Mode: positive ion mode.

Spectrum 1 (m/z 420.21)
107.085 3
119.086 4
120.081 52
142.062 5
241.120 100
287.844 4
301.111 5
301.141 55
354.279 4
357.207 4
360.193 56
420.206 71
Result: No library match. No formula scored well. By mass alone: 120.081 C8H10N+. Eluted at 526 s.

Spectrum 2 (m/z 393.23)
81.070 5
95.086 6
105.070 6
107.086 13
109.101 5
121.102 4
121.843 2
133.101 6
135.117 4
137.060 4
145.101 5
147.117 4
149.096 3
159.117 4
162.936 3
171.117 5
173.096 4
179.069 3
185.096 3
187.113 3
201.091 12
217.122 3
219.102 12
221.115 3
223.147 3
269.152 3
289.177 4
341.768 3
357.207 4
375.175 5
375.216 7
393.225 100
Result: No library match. No formula scored well. By mass alone: 171.117 C13H15+, 159.117 C12H15+, 149.096 C10H13O+, 147.117 C11H15+, 145.101 C11H13+, 137.060 C8H9O2+, 135.117 C10H15+, 133.101 C10H13+, 121.102 C9H13+, 109.101 C8H13+, 107.086 C8H11+, 105.070 C8H9+, 95.086 C7H11+, 81.070 C6H9+. Eluted at 512 s.

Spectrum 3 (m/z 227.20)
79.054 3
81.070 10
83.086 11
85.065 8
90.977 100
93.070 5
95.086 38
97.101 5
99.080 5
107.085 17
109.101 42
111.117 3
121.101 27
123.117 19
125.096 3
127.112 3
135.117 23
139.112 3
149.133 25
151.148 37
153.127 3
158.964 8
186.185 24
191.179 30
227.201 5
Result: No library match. No formula scored well. By mass alone: 151.148 C11H19+, 123.117 C9H15+, 109.101 C8H13+, 99.080 C6H11O+, 95.086 C7H11+, 85.065 C5H9O+, 83.086 C6H11+, 81.070 C6H9+. Eluted at 584 s.

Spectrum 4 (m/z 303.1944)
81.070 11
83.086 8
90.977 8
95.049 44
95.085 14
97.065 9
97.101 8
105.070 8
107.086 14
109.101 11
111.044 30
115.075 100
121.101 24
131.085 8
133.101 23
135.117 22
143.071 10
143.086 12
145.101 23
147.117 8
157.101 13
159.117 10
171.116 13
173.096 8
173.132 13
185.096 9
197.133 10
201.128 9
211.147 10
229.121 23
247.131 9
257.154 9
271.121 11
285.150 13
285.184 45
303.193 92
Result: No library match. No formula scored well. By mass alone: 173.132 C13H17+, 159.117 C12H15+, 157.101 C12H13+, 147.117 C11H15+, 145.101 C11H13+, 143.086 C11H11+, 143.071 C7H11O3+, 135.117 C10H15+, 133.101 C10H13+, 131.085 C10H11+, 121.101 C9H13+, 115.075 C6H11O2+, 111.044 C6H7O2+, 109.101 C8H13+, 107.086 C8H11+, 105.070 C8H9+, 97.101 C7H13+, 97.065 C6H9O+, 95.085 C7H11+, 95.049 C6H7O+, 83.086 C6H11+, 81.070 C6H9+. Eluted at 520 s.

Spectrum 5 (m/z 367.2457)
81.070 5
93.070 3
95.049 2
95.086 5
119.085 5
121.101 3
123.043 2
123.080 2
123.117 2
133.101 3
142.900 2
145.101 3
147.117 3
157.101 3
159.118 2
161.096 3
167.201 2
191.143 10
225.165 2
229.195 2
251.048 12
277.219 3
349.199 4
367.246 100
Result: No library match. No formula scored well. By mass alone: 157.101 C12H13+, 147.117 C11H15+, 145.101 C11H13+, 133.101 C10H13+, 123.117 C9H15+, 121.101 C9H13+, 119.085 C9H11+, 95.086 C7H11+, 93.070 C7H9+, 81.070 C6H9+. Eluted at 543 s.

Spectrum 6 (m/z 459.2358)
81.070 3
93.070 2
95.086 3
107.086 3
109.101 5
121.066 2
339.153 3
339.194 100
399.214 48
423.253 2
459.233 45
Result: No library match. No formula scored well. By mass alone: 109.101 C8H13+. Eluted at 502 s.

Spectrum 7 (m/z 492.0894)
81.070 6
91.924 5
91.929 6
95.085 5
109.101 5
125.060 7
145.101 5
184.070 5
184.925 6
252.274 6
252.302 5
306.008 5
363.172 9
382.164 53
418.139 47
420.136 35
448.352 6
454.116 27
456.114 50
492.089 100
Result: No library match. No formula scored well. By mass alone: 145.101 C11H13+, 125.060 C7H9O2+, 109.101 C8H13+, 95.085 C7H11+, 81.070 C6H9+. Eluted at 584 s.

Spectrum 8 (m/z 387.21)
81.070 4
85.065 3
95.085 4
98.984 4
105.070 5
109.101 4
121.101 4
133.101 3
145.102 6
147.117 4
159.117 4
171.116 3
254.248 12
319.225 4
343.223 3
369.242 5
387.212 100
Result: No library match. No formula scored well. By mass alone: 171.116 C13H15+, 159.117 C12H15+, 147.117 C11H15+, 145.102 C11H13+, 133.101 C10H13+, 121.101 C9H13+, 109.101 C8H13+, 105.070 C8H9+, 95.085 C7H11+, 85.065 C5H9O+, 81.070 C6H9+. Eluted at 589 s.

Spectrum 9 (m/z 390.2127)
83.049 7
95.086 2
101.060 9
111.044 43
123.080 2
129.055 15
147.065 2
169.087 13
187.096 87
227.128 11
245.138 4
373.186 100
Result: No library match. No formula scored well. By mass alone: 169.087 C9H13O3+, 129.055 C6H9O3+, 111.044 C6H7O2+, 101.060 C5H9O2+, 83.049 C5H7O+. Eluted at 545 s.

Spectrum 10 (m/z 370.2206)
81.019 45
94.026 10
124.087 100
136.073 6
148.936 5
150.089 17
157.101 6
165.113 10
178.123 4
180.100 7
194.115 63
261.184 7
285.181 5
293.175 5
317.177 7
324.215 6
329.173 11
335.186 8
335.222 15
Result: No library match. No formula scored well. By mass alone: 157.101 C12H13+, 124.087 C6H10N3+. Eluted at 542 s.

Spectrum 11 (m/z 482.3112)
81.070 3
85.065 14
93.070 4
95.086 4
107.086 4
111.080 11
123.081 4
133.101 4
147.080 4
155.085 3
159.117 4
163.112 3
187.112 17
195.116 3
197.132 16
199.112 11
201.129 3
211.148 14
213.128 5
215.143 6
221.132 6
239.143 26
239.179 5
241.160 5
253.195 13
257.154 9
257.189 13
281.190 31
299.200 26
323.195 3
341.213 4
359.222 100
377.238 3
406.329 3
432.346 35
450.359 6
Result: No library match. No formula scored well. By mass alone: 111.080 C7H11O+, 85.065 C5H9O+. Eluted at 501 s.

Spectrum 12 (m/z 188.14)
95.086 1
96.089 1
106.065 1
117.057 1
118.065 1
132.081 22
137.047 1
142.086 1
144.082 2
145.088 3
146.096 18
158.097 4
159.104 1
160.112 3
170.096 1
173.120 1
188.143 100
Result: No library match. No formula scored well. Eluted at 513 s.

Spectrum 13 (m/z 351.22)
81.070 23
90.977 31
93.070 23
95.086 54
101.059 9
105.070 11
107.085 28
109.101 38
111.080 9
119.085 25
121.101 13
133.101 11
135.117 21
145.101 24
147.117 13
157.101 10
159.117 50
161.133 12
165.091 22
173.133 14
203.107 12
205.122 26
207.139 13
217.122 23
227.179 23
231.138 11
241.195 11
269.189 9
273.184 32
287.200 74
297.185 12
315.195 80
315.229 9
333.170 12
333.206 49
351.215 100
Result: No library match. No formula scored well. By mass alone: 173.133 C13H17+, 161.133 C12H17+, 159.117 C12H15+, 157.101 C12H13+, 147.117 C11H15+, 145.101 C11H13+, 135.117 C10H15+, 133.101 C10H13+, 121.101 C9H13+, 119.085 C9H11+, 109.101 C8H13+, 107.085 C8H11+, 105.070 C8H9+, 95.086 C7H11+, 93.070 C7H9+, 81.070 C6H9+. Eluted at 530 s.

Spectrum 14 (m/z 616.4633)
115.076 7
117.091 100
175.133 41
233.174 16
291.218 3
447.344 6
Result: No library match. No formula scored well. By mass alone: 117.091 C6H13O2+, 115.076 C6H11O2+. Eluted at 540 s.

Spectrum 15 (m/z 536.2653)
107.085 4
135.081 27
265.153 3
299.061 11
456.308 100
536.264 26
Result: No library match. No formula scored well. By mass alone: 135.081 C9H11O+. Eluted at 605 s.

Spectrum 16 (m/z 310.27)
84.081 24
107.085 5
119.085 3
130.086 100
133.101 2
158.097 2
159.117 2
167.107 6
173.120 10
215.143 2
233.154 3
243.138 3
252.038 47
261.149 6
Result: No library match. No formula scored well. By mass alone: 107.085 C8H11+, 84.081 C5H10N+. Eluted at 563 s.

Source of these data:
Source given for the study: environmental samples
Acquired on: Q Exactive
Material: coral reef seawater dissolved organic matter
Setting: coral reef
Extract: PPL solid phase extraction
Data set: Coral Reef DOM - HRAMP
Keywords: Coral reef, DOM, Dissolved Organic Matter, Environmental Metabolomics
